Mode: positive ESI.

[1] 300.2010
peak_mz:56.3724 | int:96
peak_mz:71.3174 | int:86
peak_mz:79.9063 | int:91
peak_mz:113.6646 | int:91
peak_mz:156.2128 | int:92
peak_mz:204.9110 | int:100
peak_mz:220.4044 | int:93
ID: Best ion formula, uncertain: C12H30NO7+. This ion alone may not settle the call. Much of the strong signal is not assigned to this ion. Observed at 7.3 min. Collision energy 50.

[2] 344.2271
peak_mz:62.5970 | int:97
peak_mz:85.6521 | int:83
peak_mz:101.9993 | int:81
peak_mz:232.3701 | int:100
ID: Best ion formula, uncertain: C14H34NO8+. This scan alone may not settle the call. Much of the strong signal is not assigned to this ion. Observed at 7.3 min. Collision energy 50.

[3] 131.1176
peak_mz:44.0496 | int:14 | assignment:C2H6N+
peak_mz:88.0759 | int:16 | assignment:C4H10NO+
peak_mz:131.1179 | int:100 | assignment:C6H15N2O+ (precursor)
ID: C6H15N2O+; most likely C6H14N2O as [M+H]+. No structure assigned. This scan alone may not settle the call. (p = 0.70). Observed at 7.3 min. Collision energy 50.

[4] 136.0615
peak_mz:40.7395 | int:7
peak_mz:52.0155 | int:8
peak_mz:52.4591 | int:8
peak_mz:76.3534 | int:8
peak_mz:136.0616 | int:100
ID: Composition C5H6N5+; not identified further. This scan alone may not settle the call. Observed at 7.3 min. Collision energy 50.

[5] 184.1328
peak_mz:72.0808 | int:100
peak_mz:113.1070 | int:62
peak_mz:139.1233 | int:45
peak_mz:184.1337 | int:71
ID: C10H18NO2+; most likely C10H17NO2 as [M+H]+. No structure assigned. The spectrum may be mixed. Observed at 7.3 min. Collision energy 50.

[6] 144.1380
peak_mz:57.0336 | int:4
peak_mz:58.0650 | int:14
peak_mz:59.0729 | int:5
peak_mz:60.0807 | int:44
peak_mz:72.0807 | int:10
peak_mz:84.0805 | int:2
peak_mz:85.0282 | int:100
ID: Composition C8H18NO+; not identified further. The spectrum may be mixed. Observed at 7.3 min. Collision energy 50.

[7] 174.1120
peak_mz:58.0651 | int:14 | assignment:C3H8N+
peak_mz:58.7415 | int:4
peak_mz:63.2227 | int:4
peak_mz:76.6291 | int:4
peak_mz:114.0911 | int:24 | assignment:C6H12NO+
peak_mz:155.2450 | int:4
peak_mz:174.1123 | int:100 | assignment:C8H16NO3+ (precursor)
ID: Composition C8H16NO3+; not identified further. (p = 0.99). Observed at 7.3 min. Collision energy 50.
Chance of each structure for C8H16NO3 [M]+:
- (4,4-dimethylmorpholin-4-ium-2-yl) acetate, CC(=O)OC1C[N+](C)(C)CCO1: 0.15
- COC(=O)C1CC(O)C[N+]1(C)C (in silico): 0.03
- none of these: 0.82

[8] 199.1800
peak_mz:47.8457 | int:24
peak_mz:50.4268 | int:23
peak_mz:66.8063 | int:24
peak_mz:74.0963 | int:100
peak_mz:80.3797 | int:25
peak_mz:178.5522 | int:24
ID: Composition C11H23N2O+; not identified further. This scan alone may not settle the call. Observed at 7.3 min. Collision energy 50.

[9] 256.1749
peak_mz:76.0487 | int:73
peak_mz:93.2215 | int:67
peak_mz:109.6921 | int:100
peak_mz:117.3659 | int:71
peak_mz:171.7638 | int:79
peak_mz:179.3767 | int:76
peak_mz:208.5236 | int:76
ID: Best ion formula, uncertain: C10H26NO6+. This ion alone may not settle the call. Much of the strong signal is not assigned to this ion. Observed at 7.3 min. Collision energy 50.

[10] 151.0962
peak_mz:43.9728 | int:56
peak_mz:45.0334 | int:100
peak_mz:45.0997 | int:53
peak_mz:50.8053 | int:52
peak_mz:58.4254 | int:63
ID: Composition C6H15O4+; not identified further. This scan alone may not settle the call. Much of the strong signal is not assigned to this ion. Observed at 7.3 min. Collision energy 50.

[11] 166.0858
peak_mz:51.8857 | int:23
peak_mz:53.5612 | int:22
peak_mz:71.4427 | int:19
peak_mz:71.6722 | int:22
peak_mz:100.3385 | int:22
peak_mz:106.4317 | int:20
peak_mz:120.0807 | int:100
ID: Composition C9H12NO2+; not identified further. This scan alone may not settle the call. Much of the strong signal is not assigned to this ion. Observed at 7.3 min. Collision energy 50.

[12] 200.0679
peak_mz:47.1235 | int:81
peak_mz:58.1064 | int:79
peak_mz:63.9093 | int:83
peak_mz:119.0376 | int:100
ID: Composition C7H15KNO3+; not identified further. This ion alone may not settle the call. Observed at 7.3 min. Collision energy 50.

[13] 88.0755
peak_mz:43.0179 | int:31 | assignment:C2H3O+
peak_mz:43.6890 | int:7
peak_mz:70.0650 | int:50 | assignment:C4H8N+
peak_mz:79.1939 | int:7
peak_mz:80.6380 | int:8
peak_mz:83.8415 | int:9
peak_mz:88.0755 | int:100 | assignment:C4H10NO+ (precursor)
ID: C4H10NO+; most likely C4H9NO as [M+H]+. No structure assigned. (p = 0.88). Observed at 7.3 min. Collision energy 50.
Chance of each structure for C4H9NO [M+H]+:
- Dimethylacetamide, CC(=O)N(C)C: 0.12
- 3-aminobutan-2-one, CC(=O)C(C)N: 0.07
- pyrrolidin-3-ol, OC1CCNC1: 0.04
- 2-(1-Aziridinyl)ethanol, OCCN1CC1: 0.03
- none of these: 0.74

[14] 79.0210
peak_mz:48.7383 | int:8
peak_mz:54.2388 | int:9
peak_mz:57.0379 | int:8
peak_mz:60.2717 | int:10
peak_mz:61.0108 | int:16 | assignment:C2H5S+
peak_mz:63.9979 | int:21
peak_mz:79.0210 | int:100 | assignment:C2H7OS+ (precursor)
ID: [M+H]+ of C2H6OS; a weak lead is Dimethyl sulfoxide, C[S+](C)[O-] or something close to it. (p = 0.53). Observed at 7.3 min. Collision energy 50.
Chance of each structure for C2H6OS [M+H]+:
- Dimethyl sulfoxide, C[S+](C)[O-]: 0.43
- 1-sulfanylethanol, CC(O)S: 0.09
- 2-Mercaptoethanol, OCCS: 0.07
- none of these: 0.41

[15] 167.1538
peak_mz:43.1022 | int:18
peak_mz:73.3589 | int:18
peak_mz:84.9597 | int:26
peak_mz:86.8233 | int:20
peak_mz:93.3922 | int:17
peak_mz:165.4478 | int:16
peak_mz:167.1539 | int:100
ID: Best ion formula, uncertain: C10H19N2+. This ion alone may not settle the call. Much of the strong signal is not assigned to this ion. Observed at 7.3 min. Collision energy 50.

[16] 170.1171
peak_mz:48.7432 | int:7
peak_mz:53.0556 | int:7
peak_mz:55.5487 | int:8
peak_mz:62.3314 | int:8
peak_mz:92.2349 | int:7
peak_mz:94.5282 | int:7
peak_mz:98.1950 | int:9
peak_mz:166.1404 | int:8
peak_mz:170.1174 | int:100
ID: Best ion formula, uncertain: C9H16NO2+. This scan alone may not settle the call. Observed at 7.3 min. Collision energy 50.

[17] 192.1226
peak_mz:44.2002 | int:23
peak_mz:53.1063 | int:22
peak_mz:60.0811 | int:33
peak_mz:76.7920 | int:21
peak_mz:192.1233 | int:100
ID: Composition C8H18NO4+; not identified further. This scan alone may not settle the call. Observed at 7.3 min. Collision energy 50.

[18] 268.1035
peak_mz:51.4337 | int:12
peak_mz:58.6505 | int:12
peak_mz:84.5209 | int:14
peak_mz:136.0618 | int:100 | assignment:C5H6N5+
peak_mz:169.3037 | int:13
ID: Composition C10H14N5O4+; not identified further. This scan alone may not settle the call. (p = 0.97). Observed at 7.3 min. Collision energy 50.
Chance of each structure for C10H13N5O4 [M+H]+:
- 2-(hydroxymethyl)-5-(2-imino-1H-purin-9-yl)oxolane-3,4-diol, N=c1nc2c(c[nH]1)ncn2C1OC(CO)C(O)C1O: 0.14
- 2-(6-aminopurin-9-yl)oxane-3,4,5-triol, Nc1ncnc2c1ncn2C1OCC(O)C(O)C1O: 0.04
- Adenosine, Nc1ncnc2c1ncn2C1OC(CO)C(O)C1O: 0.04
- none of these: 0.78

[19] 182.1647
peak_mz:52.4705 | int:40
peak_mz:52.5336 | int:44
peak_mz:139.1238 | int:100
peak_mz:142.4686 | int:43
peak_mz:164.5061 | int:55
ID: Composition C10H20N3+; not identified further. This scan alone may not settle the call. Much of the strong signal is not assigned to this ion. Observed at 7.3 min. Collision energy 50.

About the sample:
Sample origin: Homo sapiens (uninfected)
Acquired on: Thermo Orbitrap Exploris 240
Dose: 41 µM
Material: red blood cells
Health: uninfected
Time: 8 h
This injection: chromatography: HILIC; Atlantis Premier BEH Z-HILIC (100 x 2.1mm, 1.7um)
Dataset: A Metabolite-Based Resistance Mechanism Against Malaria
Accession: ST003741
